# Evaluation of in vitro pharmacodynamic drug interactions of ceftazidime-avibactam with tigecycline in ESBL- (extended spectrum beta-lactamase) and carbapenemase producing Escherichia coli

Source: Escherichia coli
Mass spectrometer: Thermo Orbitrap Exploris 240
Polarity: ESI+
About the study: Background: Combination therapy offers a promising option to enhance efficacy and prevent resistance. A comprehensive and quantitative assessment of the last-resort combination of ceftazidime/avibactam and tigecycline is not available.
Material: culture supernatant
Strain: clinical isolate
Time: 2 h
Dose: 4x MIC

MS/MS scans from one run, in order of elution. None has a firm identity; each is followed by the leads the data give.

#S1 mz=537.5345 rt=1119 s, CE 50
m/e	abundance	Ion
282.2790	999	C18H36NO+
228.4036	208
281.2954	134	C18H37N2+
228.4351	130
57.0704	56	C4H9+
65.6550	54
61.8372	46
141.5624	45
87.5189	45
100.6585	42
What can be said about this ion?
[M+H]+ of C34H68N2O2; a weak lead is N-[2-(hexadecanoylamino)ethyl]hexadecanamide, CCCCCCCCCCCCCCCC(=O)NCCNC(=O)CCCCCCCCCCCCCCC or something close to it. Likely class: Fatty Acyls.
Chance of each structure for C34H68N2O2 [M+H]+: N-[2-(hexadecanoylamino)ethyl]hexadecanamide, CCCCCCCCCCCCCCCC(=O)NCCNC(=O)CCCCCCCCCCCCCCC 38%; 2-hexyl-N-[2-(2-hexyldecanoylamino)ethyl]decanamide, CCCCCCCCC(CCCCCC)C(=O)NCCNC(=O)C(CCCCCC)CCCCCCCC 3%; other 59%

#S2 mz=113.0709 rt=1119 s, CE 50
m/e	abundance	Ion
44.0495	999	C2H6N+ (loss of C3H3NO)
113.0711	422	C5H9N2O+ (precursor)
85.0766	316	C4H9N2+ (loss of CO)
41.9177	300
75.8963	297
Identity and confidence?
Ion C5H9N2O+, likely [M+H]+ of C5H8N2O; structure open.
Chance of each structure for C5H8N2O [M+H]+: 1,2-dimethylimidazol-4-ol, Cc1nc(O)cn1C 37%; 2,4-dimethyl-1,4-dihydroimidazol-5-one, CC1=NC(C)C(=O)N1 6%; other 57%

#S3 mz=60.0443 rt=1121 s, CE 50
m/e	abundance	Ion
60.0443	999	C2H6NO+ (precursor)
43.0178	407	C2H3O+ (loss of NH3)
42.0338	72	C2H4N+ (loss of H2O)
Identity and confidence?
Composition C2H6NO+; not identified further. Likely class: Carboximidic acids and derivatives. May be an in-source fragment.

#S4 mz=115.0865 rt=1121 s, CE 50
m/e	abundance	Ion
70.0650	999	C4H8N+ (loss of CH3NO)
115.0864	120	C5H11N2O+ (precursor)
Annotation?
Composition C5H11N2O+; not identified further. Likely class: Carboxylic acids and derivatives. A better scan would help confirm this.
Chance of each structure: Ornithine, NCCCC(N)C(=O)O as [M+H-H2O]+ 30%; prolinamide, NC(=O)C1CCCN1 as [M+H]+ 6%; 3-aminopiperidin-2-one, NC1CCCNC1=O as [M+H]+ 4%; other 60%

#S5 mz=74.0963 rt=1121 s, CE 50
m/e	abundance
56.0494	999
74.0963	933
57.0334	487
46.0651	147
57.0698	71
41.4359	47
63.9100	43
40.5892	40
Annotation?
Ion C4H12N+, likely [M+H]+ of C4H11N; structure open. The spectrum may be mixed.

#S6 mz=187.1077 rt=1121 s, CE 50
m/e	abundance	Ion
70.0650	999	C4H8N+
139.1025	160
151.4917	155
157.7156	146
Which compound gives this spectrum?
Ion C8H15N2O3+, likely [M+H]+ of C8H14N2O3; structure open. Likely class: Carboxylic acids and derivatives. A better scan would help confirm this.
Chance of each structure for C8H14N2O3 [M+H]+: Alanyl-proline, CC(N)C(=O)N1CCCC1C(=O)O 31%; Methyl prolylglycinate, COC(=O)CNC(=O)C1CCCN1 4%; other 65%

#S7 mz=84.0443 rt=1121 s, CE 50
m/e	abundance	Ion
56.0494	999	C3H6N+ (loss of CO)
84.0443	814	C4H6NO+ (precursor)
46.5604	104
Best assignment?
Ion C4H6NO+, likely [M+H]+ of C4H5NO; structure open. A better scan would help confirm this. The spectrum may be mixed.

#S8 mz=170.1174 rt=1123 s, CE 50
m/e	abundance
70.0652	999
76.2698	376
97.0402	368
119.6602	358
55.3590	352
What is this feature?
Composition C9H16NO2+; not identified further. A better scan would help confirm this. Much of the strong signal is not assigned to this ion.

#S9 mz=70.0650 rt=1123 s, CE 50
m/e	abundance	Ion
70.0651	999	C4H8N+ (precursor)
43.0542	9	C3H7+ (loss of HCN)
68.0494	8
41.0385	7	C3H5+ (loss of CH3N)
Best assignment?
Composition C4H8N+; not identified further.

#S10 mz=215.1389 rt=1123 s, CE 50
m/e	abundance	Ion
70.0651	999	C4H8N+
Identity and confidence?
Likely H-Pro-Val-OH, CC(C)C(NC(=O)C1CCCN1)C(=O)O or a close isomer (C10H18N2O3, [M+H]+). Likely class: Carboxylic acids and derivatives.
Chance of each structure for C10H18N2O3 [M+H]+: H-Pro-Val-OH, CC(C)C(NC(=O)C1CCCN1)C(=O)O 78%; other 22%

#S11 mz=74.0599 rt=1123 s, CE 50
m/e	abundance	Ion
74.0600	999	C3H8NO+ (precursor)
56.0494	802	C3H6N+ (loss of H2O)
57.0334	434	C3H5O+ (loss of NH3)
46.0651	167	C2H8N+ (loss of CO)
Identity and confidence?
Ion C3H8NO+, likely [M+H]+ of C3H7NO; structure open.
Chance of each structure for C3H7NO [M+H]+: Aminoacetone, CC(=O)CN 39%; Propanamide, CCC(N)=O 9%; 2-aminoprop-2-en-1-ol, C=C(N)CO 3%; other 49%

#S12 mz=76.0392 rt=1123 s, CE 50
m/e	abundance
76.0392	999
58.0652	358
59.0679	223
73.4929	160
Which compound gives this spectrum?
Best ion formula, uncertain: C2H6NO2+.

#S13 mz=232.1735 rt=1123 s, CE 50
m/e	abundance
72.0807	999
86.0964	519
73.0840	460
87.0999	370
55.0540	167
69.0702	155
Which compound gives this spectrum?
[M+H]+ of C11H22N2O3; a weak lead is ValylIsoleucine, CCC(C)C(NC(=O)C(N)C(C)C)C(=O)O or something close to it. Likely class: Carboxylic acids and derivatives. The selected precursor is its M+1 isotope peak.

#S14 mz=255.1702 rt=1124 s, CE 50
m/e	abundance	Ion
86.0965	999	C5H12N+
70.0651	610	C4H8N+
117.1406	365
176.9227	345
What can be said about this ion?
Best ion formula, uncertain: C13H23N2O3+.

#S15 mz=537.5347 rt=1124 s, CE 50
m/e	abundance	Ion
282.2788	999	C18H36NO+
228.4330	197
228.4005	155
281.2957	130	C18H37N2+
132.6980	66
95.0050	55
70.7731	51
120.4882	47
Which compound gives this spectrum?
[M+H]+ of C34H68N2O2; a weak lead is N-[2-(hexadecanoylamino)ethyl]hexadecanamide, CCCCCCCCCCCCCCCC(=O)NCCNC(=O)CCCCCCCCCCCCCCC or something close to it. Likely class: Fatty Acyls.
Chance of each structure for C34H68N2O2 [M+H]+: N-[2-(hexadecanoylamino)ethyl]hexadecanamide, CCCCCCCCCCCCCCCC(=O)NCCNC(=O)CCCCCCCCCCCCCCC 56%; 2-hexyl-N-[2-(2-hexyldecanoylamino)ethyl]decanamide, CCCCCCCCC(CCCCCC)C(=O)NCCNC(=O)C(CCCCCC)CCCCCCCC 11%; other 33%

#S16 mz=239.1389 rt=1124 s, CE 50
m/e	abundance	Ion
98.0600	999	C5H8NO+
70.0652	672	C4H8N+
228.4089	503
95.8356	326
69.6897	272
73.6241	272
93.1432	264
What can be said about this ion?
Composition C12H19N2O3+; not identified further.
